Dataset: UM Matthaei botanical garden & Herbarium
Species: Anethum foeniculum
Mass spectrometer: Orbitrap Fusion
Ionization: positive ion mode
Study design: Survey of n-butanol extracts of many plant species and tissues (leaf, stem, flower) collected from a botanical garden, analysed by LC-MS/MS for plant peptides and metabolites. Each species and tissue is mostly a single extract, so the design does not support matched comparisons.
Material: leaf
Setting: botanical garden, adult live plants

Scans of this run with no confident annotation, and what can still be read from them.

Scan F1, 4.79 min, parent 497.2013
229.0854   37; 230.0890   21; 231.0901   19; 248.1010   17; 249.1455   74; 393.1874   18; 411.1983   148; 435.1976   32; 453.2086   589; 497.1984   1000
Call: Ion C22H34NaO11+, likely [M+Na]+ of C22H34O11; structure open.
Fragment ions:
- m/z 229.0854 C14H13O3+
- m/z 249.1455 C13H22NaO3+
- m/z 411.1983 C19H32NaO8+
- m/z 435.1976 C21H32NaO8+
- m/z 453.2086 C21H34NaO9+
- m/z 497.1984 precursor

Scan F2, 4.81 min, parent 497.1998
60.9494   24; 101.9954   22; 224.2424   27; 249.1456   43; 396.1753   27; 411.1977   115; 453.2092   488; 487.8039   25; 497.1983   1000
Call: Ion C22H34NaO11+, likely [M+Na]+ of C22H34O11; structure open.
Fragment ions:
- m/z 249.1456 C13H22NaO3+
- m/z 411.1977 C19H32NaO8+
- m/z 453.2092 C21H34NaO9+
- m/z 497.1983 precursor

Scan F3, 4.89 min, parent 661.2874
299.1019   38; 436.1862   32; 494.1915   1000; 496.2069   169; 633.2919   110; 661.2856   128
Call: Ion C35H41N4O9+, likely [M+H]+ of C35H40N4O9; structure open. A better scan would help confirm this.
Fragment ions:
- m/z 494.1915 C26H28N3O7+
- m/z 496.2069 C26H30N3O7+
- m/z 633.2919 C34H41N4O8+
- m/z 661.2856 precursor

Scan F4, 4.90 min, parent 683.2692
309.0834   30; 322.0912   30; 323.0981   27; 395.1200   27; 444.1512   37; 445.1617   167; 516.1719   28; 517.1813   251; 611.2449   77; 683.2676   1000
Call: Best ion formula, uncertain: C36H43O13+. Another ion of the same compound would help confirm this.

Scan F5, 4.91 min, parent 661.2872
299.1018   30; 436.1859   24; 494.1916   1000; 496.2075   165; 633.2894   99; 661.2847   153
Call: Ion C35H41N4O9+, likely [M+H]+ of C35H40N4O9; structure open. A better scan would help confirm this.
Fragment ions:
- m/z 494.1916 C26H28N3O7+
- m/z 496.2075 C26H30N3O7+
- m/z 633.2894 C34H41N4O8+
- m/z 661.2847 precursor

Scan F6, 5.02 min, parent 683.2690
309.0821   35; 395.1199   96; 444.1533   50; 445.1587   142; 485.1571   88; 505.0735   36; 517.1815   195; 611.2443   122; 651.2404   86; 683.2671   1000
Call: Ion C35H40N4NaO9+, likely [M+Na]+ of C35H40N4O9; structure open. Class: Tetrapyrroles and derivatives. Another ion of the same compound would help confirm this.
Fragment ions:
- m/z 444.1533 C23H23N3NaO5+
- m/z 517.1815 C28H30NaO8+
- m/z 651.2404 C34H36N4NaO8+
- m/z 683.2671 precursor

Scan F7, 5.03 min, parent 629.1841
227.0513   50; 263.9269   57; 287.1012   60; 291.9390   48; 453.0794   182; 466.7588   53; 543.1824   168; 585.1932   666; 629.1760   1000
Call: Mass differences fit CO2 to 585.1932, C3H2O3 to 543.1824. No confident formula. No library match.

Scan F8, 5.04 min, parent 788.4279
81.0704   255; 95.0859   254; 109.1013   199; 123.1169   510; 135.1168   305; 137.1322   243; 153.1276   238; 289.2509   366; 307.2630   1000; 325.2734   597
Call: By mass alone: 153.1276 C10H17O+, 137.1322 C10H17+, 135.1168 C10H15+, 123.1169 C9H15+, 109.1013 C8H13+, 95.0859 C7H11+, 81.0704 C6H9+. No confident formula. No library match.

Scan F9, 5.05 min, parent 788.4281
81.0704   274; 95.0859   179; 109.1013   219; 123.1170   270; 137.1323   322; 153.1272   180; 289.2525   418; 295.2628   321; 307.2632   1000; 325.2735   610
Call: By mass alone: 137.1323 C10H17+, 123.1170 C9H15+, 109.1013 C8H13+, 95.0859 C7H11+, 81.0704 C6H9+. No confident formula. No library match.

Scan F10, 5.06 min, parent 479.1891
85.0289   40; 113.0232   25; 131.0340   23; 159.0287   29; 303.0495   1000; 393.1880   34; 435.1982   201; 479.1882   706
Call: Ion C22H32NaO10+, likely [M+Na]+ of C22H32O10; structure open.

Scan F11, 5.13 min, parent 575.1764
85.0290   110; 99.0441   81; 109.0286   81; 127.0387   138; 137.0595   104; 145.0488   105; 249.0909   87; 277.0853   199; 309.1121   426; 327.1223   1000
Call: Best ion formula, uncertain: C28H31O13+.
Fragment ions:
- m/z 85.0290 C4H5O2+
- m/z 99.0441 C5H7O2+
- m/z 109.0286 C6H5O2+
- m/z 127.0387 C6H7O3+
- m/z 137.0595 C8H9O2+
- m/z 145.0488 C6H9O4+
- m/z 249.0909 C17H13O2+
- m/z 277.0853 C18H13O3+
- m/z 309.1121 C19H17O4+
- m/z 327.1223 C19H19O5+

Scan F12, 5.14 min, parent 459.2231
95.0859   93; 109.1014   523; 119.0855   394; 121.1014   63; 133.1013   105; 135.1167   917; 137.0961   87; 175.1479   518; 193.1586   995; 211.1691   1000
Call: Tentatively CC1=CC(=O)CC(C)(C)C1CCC(C)OC1OC(COC(=O)CC(=O)O)C(O)C(O)C1O or a related isomer (C22H34O10, [M+H]+).
Fragment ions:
- m/z 95.0859 C7H11+
- m/z 109.1014 C8H13+
- m/z 119.0855 C9H11+
- m/z 121.1014 C9H13+
- m/z 133.1013 C10H13+
- m/z 135.1167 C10H15+
- m/z 137.0961 C9H13O+
- m/z 175.1479 C13H19+
- m/z 193.1586 C13H21O+
- m/z 211.1691 C13H23O2+
Structure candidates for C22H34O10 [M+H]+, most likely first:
- CC1=CC(=O)CC(C)(C)C1CCC(C)OC1OC(COC(=O)CC(=O)O)C(O)C(O)C1O: 0.70
- something else: 0.30

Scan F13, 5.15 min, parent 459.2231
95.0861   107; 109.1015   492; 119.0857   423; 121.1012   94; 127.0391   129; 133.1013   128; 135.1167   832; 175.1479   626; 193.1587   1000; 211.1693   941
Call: Tentatively CC1=CC(=O)CC(C)(C)C1CCC(C)OC1OC(COC(=O)CC(=O)O)C(O)C(O)C1O or a related isomer (C22H34O10, [M+H]+).
Fragment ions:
- m/z 95.0861 C7H11+
- m/z 109.1015 C8H13+
- m/z 119.0857 C9H11+
- m/z 121.1012 C9H13+
- m/z 127.0391 C6H7O3+
- m/z 133.1013 C10H13+
- m/z 135.1167 C10H15+
- m/z 175.1479 C13H19+
- m/z 193.1587 C13H21O+
- m/z 211.1693 C13H23O2+
Structure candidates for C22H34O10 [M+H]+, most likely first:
- CC1=CC(=O)CC(C)(C)C1CCC(C)OC1OC(COC(=O)CC(=O)O)C(O)C(O)C1O: 0.69
- something else: 0.31

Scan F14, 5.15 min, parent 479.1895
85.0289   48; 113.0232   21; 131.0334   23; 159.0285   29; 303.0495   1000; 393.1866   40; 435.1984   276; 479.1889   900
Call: Ion C22H32NaO10+, likely [M+Na]+ of C22H32O10; structure open.

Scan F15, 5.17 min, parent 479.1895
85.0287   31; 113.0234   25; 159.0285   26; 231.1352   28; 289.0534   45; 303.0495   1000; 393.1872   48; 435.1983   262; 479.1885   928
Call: Ion C22H32NaO10+, likely [M+Na]+ of C22H32O10; structure open.

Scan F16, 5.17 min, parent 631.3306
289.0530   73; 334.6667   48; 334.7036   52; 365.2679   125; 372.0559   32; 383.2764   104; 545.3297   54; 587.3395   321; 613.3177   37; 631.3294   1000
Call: Ion C29H52NaO13+, likely [M+Na]+ of C29H52O13; structure open.
Fragment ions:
- m/z 289.0530 C9H14NaO9+
- m/z 383.2764 C20H40NaO5+
- m/z 545.3297 C26H50NaO10+
- m/z 587.3395 C28H52NaO11+
- m/z 613.3177 C29H50NaO12+
- m/z 631.3294 precursor

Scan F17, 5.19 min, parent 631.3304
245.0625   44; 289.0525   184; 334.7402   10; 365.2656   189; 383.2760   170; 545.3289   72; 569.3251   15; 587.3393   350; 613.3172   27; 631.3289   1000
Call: Ion C29H52NaO13+, likely [M+Na]+ of C29H52O13; structure open.
Fragment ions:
- m/z 245.0625 C8H14NaO7+
- m/z 289.0525 C9H14NaO9+
- m/z 365.2656 C20H38NaO4+
- m/z 383.2760 C20H40NaO5+
- m/z 545.3289 C26H50NaO10+
- m/z 587.3393 C28H52NaO11+
- m/z 613.3172 C29H50NaO12+
- m/z 631.3289 precursor

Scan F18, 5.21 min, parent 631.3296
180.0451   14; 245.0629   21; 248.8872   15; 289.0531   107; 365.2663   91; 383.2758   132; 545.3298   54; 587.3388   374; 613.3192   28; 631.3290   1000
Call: Ion C29H52NaO13+, likely [M+Na]+ of C29H52O13; structure open.
Fragment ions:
- m/z 245.0629 C8H14NaO7+
- m/z 289.0531 C9H14NaO9+
- m/z 365.2663 C20H38NaO4+
- m/z 383.2758 C20H40NaO5+
- m/z 545.3298 C26H50NaO10+
- m/z 587.3388 C28H52NaO11+
- m/z 613.3192 C29H50NaO12+
- m/z 631.3290 precursor

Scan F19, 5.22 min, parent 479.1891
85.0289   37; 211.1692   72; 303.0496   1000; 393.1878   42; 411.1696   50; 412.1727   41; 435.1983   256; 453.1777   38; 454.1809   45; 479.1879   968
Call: Ion C22H32NaO10+, likely [M+Na]+ of C22H32O10; structure open.

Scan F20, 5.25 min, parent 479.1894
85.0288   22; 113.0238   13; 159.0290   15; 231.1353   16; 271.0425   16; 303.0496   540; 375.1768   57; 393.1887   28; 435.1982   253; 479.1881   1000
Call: Ion C22H32NaO10+, likely [M+Na]+ of C22H32O10; structure open.

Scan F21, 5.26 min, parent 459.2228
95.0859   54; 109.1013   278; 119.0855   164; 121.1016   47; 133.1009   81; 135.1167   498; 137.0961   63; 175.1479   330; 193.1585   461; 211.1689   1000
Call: Tentatively CC1=CC(=O)CC(C)(C)C1CCC(C)OC1OC(COC(=O)CC(=O)O)C(O)C(O)C1O or a related isomer (C22H34O10, [M+H]+). Class: Fatty Acyls.
Fragment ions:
- m/z 95.0859 C7H11+
- m/z 109.1013 C8H13+
- m/z 119.0855 C9H11+
- m/z 121.1016 C9H13+
- m/z 133.1009 C10H13+
- m/z 135.1167 C10H15+
- m/z 137.0961 C9H13O+
- m/z 175.1479 C13H19+
- m/z 193.1585 C13H21O+
- m/z 211.1689 C13H23O2+
Structure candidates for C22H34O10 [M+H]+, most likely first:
- CC1=CC(=O)CC(C)(C)C1CCC(C)OC1OC(COC(=O)CC(=O)O)C(O)C(O)C1O: 0.70
- something else: 0.30

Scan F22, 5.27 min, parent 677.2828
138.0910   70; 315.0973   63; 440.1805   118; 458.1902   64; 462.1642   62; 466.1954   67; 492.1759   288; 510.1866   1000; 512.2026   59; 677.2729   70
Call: Ion C35H41N4O10+, likely [M+H]+ of C35H40N4O10; structure open. A better scan would help confirm this.
Fragment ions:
- m/z 138.0910 C8H12NO+
- m/z 315.0973 C16H15N2O5+
- m/z 440.1805 C23H26N3O6+
- m/z 492.1759 C26H26N3O7+
- m/z 510.1866 C26H28N3O8+
- m/z 512.2026 C26H30N3O8+

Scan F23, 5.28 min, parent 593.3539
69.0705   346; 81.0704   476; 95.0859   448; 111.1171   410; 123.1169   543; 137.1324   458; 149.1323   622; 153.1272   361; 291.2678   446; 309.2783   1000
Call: Best ion formula, uncertain: C29H53O12+.
Fragment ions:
- m/z 69.0705 C5H9+
- m/z 81.0704 C6H9+
- m/z 95.0859 C7H11+
- m/z 111.1171 C8H15+
- m/z 123.1169 C9H15+
- m/z 137.1324 C10H17+
- m/z 149.1323 C11H17+
- m/z 153.1272 C10H17O+
- m/z 291.2678 C20H35O+
- m/z 309.2783 C20H37O2+

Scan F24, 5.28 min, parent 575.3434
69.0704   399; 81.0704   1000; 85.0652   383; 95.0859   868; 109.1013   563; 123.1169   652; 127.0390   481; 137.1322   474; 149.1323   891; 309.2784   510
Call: Ion C29H51O11+, likely [M+H]+ of C29H50O11; structure open. Class: Prenol lipids.
Fragment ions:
- m/z 69.0704 C5H9+
- m/z 81.0704 C6H9+
- m/z 85.0652 C5H9O+
- m/z 95.0859 C7H11+
- m/z 109.1013 C8H13+
- m/z 123.1169 C9H15+
- m/z 127.0390 C6H7O3+
- m/z 137.1322 C10H17+
- m/z 149.1323 C11H17+
- m/z 309.2784 C20H37O2+

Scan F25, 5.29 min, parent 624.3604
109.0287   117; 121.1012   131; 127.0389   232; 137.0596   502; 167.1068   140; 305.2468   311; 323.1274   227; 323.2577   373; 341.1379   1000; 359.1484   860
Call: Best ion formula, uncertain: C29H54NO13+. A better scan would help confirm this.
Fragment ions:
- m/z 109.0287 C6H5O2+
- m/z 121.1012 C9H13+
- m/z 127.0389 C6H7O3+
- m/z 137.0596 C8H9O2+
- m/z 167.1068 C10H15O2+
- m/z 305.2468 C20H33O2+
- m/z 323.1274 C20H19O4+
- m/z 323.2577 C20H35O3+
- m/z 341.1379 C20H21O5+

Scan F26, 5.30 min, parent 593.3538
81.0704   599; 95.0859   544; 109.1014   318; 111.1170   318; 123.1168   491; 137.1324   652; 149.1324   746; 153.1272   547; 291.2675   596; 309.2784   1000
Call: Best ion formula, uncertain: C29H53O12+.
Fragment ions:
- m/z 81.0704 C6H9+
- m/z 95.0859 C7H11+
- m/z 109.1014 C8H13+
- m/z 111.1170 C8H15+
- m/z 123.1168 C9H15+
- m/z 137.1324 C10H17+
- m/z 149.1324 C11H17+
- m/z 153.1272 C10H17O+
- m/z 291.2675 C20H35O+
- m/z 309.2784 C20H37O2+

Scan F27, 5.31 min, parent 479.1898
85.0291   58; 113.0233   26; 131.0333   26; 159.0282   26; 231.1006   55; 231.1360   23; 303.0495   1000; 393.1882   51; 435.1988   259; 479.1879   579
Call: Ion C22H32NaO10+, likely [M+Na]+ of C22H32O10; structure open.

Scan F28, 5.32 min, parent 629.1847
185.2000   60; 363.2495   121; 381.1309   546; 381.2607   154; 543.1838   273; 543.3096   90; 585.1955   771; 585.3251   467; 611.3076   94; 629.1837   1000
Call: Ion C29H34NaO14+, likely [M+Na]+ of C29H34O14; structure open. A better scan would help confirm this.
Fragment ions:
- m/z 381.1309 C20H22NaO6+
- m/z 543.1838 C26H32NaO11+
- m/z 585.1955 C28H34NaO12+
- m/z 629.1837 precursor

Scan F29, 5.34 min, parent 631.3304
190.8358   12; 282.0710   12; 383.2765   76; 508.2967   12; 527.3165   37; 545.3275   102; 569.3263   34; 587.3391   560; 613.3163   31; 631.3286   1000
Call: Ion C29H52NaO13+, likely [M+Na]+ of C29H52O13; structure open.
Fragment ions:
- m/z 383.2765 C20H40NaO5+
- m/z 545.3275 C26H50NaO10+
- m/z 587.3391 C28H52NaO11+
- m/z 631.3286 precursor

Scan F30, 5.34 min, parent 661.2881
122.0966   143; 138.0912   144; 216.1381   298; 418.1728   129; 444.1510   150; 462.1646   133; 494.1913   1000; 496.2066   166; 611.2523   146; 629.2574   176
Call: Ion C35H41N4O9+, likely [M+H]+ of C35H40N4O9; structure open.
Fragment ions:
- m/z 122.0966 C8H12N+
- m/z 138.0912 C8H12NO+
- m/z 216.1381 C14H18NO+
- m/z 444.1510 C22H24N2O8+•
- m/z 462.1646 C25H24N3O6+
- m/z 494.1913 C26H28N3O7+
- m/z 496.2066 C26H30N3O7+
- m/z 611.2523 C34H35N4O7+
